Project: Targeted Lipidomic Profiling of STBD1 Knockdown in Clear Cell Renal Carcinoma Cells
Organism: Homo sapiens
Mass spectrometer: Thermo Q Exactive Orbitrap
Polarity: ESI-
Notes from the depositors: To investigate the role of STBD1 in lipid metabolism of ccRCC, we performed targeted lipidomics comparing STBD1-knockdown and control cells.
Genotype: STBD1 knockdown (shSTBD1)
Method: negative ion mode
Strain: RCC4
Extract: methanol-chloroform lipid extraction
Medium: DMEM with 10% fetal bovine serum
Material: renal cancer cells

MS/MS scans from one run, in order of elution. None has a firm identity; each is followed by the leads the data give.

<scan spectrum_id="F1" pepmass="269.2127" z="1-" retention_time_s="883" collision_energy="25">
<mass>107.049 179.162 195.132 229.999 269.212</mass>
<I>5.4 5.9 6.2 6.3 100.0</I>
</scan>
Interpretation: Ion formula probably C16H29O3-. A better scan would help confirm this.

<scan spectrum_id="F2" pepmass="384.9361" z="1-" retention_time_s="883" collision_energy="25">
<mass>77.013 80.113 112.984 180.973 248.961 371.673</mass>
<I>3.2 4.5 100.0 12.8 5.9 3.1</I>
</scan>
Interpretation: Reads as salt cluster ion (C6O6F9Na2-).

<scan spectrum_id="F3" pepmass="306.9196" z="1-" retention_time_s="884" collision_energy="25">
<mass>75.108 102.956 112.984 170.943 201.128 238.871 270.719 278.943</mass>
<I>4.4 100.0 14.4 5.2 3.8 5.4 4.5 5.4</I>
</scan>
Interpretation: Reads as inorganic or metal-containing ion.

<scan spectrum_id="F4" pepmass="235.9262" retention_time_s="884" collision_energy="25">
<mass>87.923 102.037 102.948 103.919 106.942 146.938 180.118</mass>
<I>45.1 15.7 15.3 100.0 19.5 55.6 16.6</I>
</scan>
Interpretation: Reads as inorganic or metal-containing ion.

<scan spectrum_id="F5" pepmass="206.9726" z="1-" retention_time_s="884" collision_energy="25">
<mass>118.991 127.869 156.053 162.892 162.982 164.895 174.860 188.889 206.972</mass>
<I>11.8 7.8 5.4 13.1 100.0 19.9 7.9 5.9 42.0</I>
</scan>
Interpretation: Reads as inorganic or metal-containing ion.

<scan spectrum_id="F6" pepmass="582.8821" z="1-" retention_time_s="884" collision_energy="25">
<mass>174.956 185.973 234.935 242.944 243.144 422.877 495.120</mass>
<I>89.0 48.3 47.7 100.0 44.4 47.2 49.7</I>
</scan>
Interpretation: Reads as inorganic or metal-containing ion.

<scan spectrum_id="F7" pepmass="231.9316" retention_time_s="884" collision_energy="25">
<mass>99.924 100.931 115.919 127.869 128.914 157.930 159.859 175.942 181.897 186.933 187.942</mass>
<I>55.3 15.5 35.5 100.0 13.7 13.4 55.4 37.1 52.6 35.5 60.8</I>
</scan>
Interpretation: Reads as inorganic or metal-containing ion.

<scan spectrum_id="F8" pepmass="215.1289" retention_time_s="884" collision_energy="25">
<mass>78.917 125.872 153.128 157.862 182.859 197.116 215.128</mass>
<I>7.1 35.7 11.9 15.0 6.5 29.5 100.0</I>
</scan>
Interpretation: Ion formula probably C11H19O4-. This ion alone may not settle the call.

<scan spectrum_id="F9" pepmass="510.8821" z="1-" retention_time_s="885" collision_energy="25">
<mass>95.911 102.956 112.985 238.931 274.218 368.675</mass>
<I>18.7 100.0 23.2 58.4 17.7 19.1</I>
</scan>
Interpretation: Reads as inorganic or metal-containing ion.

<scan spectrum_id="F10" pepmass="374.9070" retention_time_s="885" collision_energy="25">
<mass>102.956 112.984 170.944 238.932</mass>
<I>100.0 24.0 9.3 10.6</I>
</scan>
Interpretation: Reads as salt cluster ion (C5H5O10ClNa5-).

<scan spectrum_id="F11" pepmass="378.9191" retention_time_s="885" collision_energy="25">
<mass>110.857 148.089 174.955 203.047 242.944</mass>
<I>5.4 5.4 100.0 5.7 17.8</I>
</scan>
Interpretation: Reads as inorganic or metal-containing ion. A better scan would help confirm this.

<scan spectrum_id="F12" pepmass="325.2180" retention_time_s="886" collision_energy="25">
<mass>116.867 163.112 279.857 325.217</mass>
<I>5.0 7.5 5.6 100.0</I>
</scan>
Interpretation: Ion formula C22H29O2-; adduct and structure open. A better scan would help confirm this.

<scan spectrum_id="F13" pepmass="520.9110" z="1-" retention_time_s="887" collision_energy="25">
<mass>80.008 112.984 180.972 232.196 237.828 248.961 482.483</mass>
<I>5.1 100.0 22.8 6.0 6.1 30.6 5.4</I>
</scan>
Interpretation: Reads as inorganic or metal-containing ion.

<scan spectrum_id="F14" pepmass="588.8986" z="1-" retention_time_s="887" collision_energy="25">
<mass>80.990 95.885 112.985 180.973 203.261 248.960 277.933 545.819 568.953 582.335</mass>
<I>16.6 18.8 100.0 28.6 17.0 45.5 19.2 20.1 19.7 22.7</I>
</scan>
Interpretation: Reads as inorganic or metal-containing ion.

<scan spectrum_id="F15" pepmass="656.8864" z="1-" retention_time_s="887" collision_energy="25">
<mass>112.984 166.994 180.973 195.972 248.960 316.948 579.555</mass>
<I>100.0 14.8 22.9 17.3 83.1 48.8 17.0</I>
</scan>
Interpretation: Reads as inorganic or metal-containing ion.

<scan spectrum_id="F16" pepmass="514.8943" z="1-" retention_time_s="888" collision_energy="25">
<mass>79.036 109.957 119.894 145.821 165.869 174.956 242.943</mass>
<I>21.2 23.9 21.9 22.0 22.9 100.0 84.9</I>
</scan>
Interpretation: Reads as inorganic or metal-containing ion.
